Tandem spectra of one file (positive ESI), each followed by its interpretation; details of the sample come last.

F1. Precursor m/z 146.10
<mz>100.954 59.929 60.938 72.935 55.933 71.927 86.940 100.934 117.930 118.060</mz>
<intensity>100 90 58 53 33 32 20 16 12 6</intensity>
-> Likely inorganic or metal-containing ion. Retention 12.2 min.

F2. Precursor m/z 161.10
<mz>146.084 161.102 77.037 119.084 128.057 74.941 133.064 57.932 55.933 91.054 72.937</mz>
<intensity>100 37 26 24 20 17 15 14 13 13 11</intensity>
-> Likely inorganic or metal-containing ion. This scan alone may not settle the call. Retention 12.2 min.

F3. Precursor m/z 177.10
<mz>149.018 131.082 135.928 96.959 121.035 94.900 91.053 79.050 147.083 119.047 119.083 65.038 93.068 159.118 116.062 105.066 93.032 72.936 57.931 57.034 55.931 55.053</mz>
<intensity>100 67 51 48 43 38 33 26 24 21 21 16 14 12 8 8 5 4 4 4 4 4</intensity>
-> Likely inorganic or metal-containing ion. This scan alone may not settle the call. Retention 12.2 min.

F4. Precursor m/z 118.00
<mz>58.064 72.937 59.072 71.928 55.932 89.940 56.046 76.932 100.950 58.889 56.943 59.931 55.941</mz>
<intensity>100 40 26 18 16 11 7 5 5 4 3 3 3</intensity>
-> Likely inorganic or metal-containing ion. Retention 12.2 min.

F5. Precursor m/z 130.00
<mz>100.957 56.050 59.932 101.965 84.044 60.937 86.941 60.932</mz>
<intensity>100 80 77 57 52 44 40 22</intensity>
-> Likely inorganic or metal-containing ion. Retention 12.2 min.

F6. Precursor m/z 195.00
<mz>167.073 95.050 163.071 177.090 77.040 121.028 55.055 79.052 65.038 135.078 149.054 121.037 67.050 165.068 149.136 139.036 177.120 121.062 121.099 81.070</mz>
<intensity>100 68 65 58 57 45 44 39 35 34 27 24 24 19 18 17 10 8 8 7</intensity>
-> No confident formula. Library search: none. Retention 12.2 min.

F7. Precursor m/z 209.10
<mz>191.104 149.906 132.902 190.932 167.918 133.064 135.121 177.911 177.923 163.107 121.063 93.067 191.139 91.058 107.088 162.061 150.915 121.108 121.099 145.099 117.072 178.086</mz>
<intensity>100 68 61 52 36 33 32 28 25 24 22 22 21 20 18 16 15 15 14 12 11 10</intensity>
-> Likely inorganic or metal-containing ion. This scan alone may not settle the call. Retention 12.3 min.

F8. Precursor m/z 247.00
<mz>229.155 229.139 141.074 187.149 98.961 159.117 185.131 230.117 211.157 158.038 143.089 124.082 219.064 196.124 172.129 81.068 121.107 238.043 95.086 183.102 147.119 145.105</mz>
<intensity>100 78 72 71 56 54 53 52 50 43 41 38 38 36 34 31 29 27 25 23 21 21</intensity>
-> No confident formula. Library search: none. Retention 12.3 min.

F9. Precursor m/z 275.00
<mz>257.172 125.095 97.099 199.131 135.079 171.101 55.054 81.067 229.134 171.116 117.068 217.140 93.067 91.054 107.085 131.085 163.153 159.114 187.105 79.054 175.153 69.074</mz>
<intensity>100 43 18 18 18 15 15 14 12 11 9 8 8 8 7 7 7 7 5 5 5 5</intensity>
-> Small ions: 55.054 C4H7+. No confident formula. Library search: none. Retention 12.3 min.

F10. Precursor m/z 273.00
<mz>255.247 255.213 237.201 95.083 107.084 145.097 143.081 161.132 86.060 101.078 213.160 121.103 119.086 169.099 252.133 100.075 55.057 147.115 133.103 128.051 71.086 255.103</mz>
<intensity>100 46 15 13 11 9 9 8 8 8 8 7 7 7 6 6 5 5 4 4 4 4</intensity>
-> No confident formula. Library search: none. Retention 12.3 min.

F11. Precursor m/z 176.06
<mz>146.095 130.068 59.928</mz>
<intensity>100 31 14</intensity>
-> Likely inorganic or metal-containing ion. This scan alone may not settle the call. Retention 12.3 min.

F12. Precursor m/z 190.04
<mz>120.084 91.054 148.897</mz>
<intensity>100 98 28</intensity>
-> Likely inorganic or metal-containing ion. This scan alone may not settle the call. Retention 12.3 min.

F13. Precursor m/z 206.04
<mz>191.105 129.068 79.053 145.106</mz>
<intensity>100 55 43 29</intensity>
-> Likely inorganic or metal-containing ion. This scan alone may not settle the call. Retention 12.3 min.

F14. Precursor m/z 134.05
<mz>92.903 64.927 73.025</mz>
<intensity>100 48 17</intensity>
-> Likely inorganic or metal-containing ion. This scan alone may not settle the call. Retention 12.3 min.

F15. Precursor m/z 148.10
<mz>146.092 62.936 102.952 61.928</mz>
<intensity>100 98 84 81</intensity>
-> Likely inorganic or metal-containing ion. This scan alone may not settle the call. Retention 12.3 min.

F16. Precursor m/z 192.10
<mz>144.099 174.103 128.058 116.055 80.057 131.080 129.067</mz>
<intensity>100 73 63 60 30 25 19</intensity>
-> Likely inorganic or metal-containing ion. This scan alone may not settle the call. Retention 12.3 min.

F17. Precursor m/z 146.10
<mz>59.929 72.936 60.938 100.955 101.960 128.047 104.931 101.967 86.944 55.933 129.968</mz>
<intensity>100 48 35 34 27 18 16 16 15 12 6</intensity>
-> Likely inorganic or metal-containing ion. This scan alone may not settle the call. Retention 12.3 min.

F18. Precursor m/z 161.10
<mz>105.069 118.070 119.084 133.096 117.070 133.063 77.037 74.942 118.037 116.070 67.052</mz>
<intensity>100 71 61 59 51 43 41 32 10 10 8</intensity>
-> Likely inorganic or metal-containing ion. This scan alone may not settle the call. Retention 12.3 min.

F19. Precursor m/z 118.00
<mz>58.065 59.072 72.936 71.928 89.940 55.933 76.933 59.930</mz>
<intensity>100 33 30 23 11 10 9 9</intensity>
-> Likely inorganic or metal-containing ion. This scan alone may not settle the call. Retention 12.3 min.

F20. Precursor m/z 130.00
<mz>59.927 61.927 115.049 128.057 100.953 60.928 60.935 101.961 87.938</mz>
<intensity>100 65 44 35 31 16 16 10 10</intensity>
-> Likely inorganic or metal-containing ion. Retention 12.3 min.

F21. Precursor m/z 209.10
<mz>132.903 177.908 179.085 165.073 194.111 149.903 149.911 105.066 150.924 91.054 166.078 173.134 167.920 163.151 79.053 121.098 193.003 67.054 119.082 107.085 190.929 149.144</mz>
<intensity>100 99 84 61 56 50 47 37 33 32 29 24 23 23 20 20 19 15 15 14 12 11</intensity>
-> Likely inorganic or metal-containing ion. This scan alone may not settle the call. The spectrum may be mixed. Retention 12.3 min.

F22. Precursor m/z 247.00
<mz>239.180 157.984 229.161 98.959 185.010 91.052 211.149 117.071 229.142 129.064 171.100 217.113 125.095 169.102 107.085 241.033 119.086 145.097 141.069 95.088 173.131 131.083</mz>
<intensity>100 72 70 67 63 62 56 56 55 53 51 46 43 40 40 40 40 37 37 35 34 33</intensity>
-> No confident formula. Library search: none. Retention 12.3 min.

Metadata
Sample origin: Mus musculus
Mass spectrometer: ABI Sciex 5600 TripleTOF
Sample metadata: genotype: Ahr heterozygous (Ahr+/-); material: serum; treatment: none (chow diet); chromatography: Reversed phase; ACQUITY UPLC BEH C18 (100 x 2.1mm,1.7um)
Title: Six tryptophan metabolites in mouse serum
